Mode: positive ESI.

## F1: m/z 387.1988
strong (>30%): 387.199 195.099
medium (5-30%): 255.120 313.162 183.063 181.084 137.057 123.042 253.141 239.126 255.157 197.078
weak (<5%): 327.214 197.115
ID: Mass differences fit C5H8O4 to 255.157. Ion C17H32NaO8+, likely [M+Na]+ of C17H32O8; structure open. Elutes at 4.4 min.

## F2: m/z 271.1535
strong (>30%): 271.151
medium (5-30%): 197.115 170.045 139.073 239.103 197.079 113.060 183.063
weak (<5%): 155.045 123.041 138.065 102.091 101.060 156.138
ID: By mass alone: 138.065 C6H8N3O+, 113.060 C6H9O2+, 102.091 C5H12NO+. Formula: undetermined. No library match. Elutes at 4.4 min.

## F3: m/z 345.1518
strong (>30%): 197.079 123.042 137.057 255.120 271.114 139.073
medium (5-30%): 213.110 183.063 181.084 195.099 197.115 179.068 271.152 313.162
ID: Mass differences fit C2H2O3 to 271.152, C5H8O4 to 213.110. Ion C14H26NaO8+, likely [M+Na]+ of C14H26O8; structure open. Elutes at 4.4 min.

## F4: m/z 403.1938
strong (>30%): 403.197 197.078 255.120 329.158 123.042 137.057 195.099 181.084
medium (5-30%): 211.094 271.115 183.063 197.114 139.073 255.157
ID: Candidate ion formulas, none certain: C17H32NaO9+ 0.14. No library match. Elutes at 4.5 min.

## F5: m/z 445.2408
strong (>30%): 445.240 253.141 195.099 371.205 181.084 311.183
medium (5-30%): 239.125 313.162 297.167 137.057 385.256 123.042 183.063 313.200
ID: Mass differences fit C5H8O4 to 313.200. Tentative composition C20H38NaO9+. Elutes at 4.9 min.

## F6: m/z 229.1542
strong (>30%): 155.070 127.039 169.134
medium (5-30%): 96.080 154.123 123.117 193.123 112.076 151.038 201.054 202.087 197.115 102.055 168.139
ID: Mass differences fit C2H4O2 to 169.134, C2H5NO2 to 154.123. Composition C11H21N2O3+; not identified further. This scan alone may not settle the call. Elutes at 4.9 min.

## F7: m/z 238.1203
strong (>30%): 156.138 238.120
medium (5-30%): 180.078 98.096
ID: By mass alone: 156.138 C9H18NO+, 98.096 C6H12N+. Candidate ion formulas, none certain: C9H21NO4P+ 0.23. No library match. Elutes at 5.0 min.

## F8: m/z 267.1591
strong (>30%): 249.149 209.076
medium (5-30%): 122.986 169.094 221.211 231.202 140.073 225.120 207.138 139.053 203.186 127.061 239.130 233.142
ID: Mass differences fit H2O to 249.149. Ion C15H23O4+, likely [M+H]+ of C15H22O4; structure open. Much of the strong signal is not assigned to this ion. Elutes at 5.3 min.

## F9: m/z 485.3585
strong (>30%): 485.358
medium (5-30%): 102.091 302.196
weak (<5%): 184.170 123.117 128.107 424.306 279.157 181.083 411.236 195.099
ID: [M+H]+ of C26H48N2O6, probably CC1(C)CC(OC(=O)CCC(=O)OC2CC(C)(C)N(CCO)C(C)(C)C2)CC(C)(C)N1CCO. Elutes at 5.4 min.
Structure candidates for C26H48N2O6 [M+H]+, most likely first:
CC1(C)CC(OC(=O)CCC(=O)OC2CC(C)(C)N(CCO)C(C)(C)C2)CC(C)(C)N1CCO 0.71
CCON1C(C)(C)CC(OC(=O)CCC(=O)OC2CC(C)(C)N(OCC)C(C)(C)C2)CC1(C)C 0.04
other 0.25

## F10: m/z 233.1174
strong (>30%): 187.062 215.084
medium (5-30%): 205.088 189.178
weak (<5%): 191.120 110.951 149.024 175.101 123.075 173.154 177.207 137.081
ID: Composition C14H17O3+; not identified further. This scan alone may not settle the call. Much of the strong signal is not assigned to this ion. Elutes at 5.6 min.

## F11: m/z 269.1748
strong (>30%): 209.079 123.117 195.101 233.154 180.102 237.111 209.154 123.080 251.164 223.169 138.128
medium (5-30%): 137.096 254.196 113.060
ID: Mass differences fit H2O to 251.164, 2 H2O to 233.154, C2H4O2 to 209.154, C6H10O4 to 123.117. Composition C15H25O4+; not identified further. Elutes at 5.8 min.

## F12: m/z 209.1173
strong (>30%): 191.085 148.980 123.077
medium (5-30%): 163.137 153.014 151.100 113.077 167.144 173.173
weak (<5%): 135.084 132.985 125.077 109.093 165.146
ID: Composition C12H17O3+; not identified further. This scan alone may not settle the call. Much of the strong signal is not assigned to this ion. Elutes at 5.8 min.

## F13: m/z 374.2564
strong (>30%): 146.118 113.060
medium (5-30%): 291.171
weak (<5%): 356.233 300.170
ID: By mass alone: 146.118 C7H16NO2+, 113.060 C6H9O2+. Formula: undetermined. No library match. Elutes at 5.9 min.

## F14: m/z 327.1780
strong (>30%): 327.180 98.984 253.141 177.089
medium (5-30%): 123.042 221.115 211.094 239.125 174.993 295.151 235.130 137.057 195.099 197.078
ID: Mass differences fit CH4O to 295.151. Formula: undetermined. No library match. Elutes at 6.0 min.

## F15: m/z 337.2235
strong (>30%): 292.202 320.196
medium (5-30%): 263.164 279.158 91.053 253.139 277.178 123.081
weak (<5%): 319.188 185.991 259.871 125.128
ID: Mass differences fit NH3 to 320.196, CH3NO to 292.202. Tentative composition C17H29N4O3+. This scan alone may not settle the call. Elutes at 6.0 min.

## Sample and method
Species: Homo sapiens
Instrument: LTQ Orbitrap Velos
Treatment: mock infection (no virus)
Time: 0 h
Material: primary lung fibroblasts
Method: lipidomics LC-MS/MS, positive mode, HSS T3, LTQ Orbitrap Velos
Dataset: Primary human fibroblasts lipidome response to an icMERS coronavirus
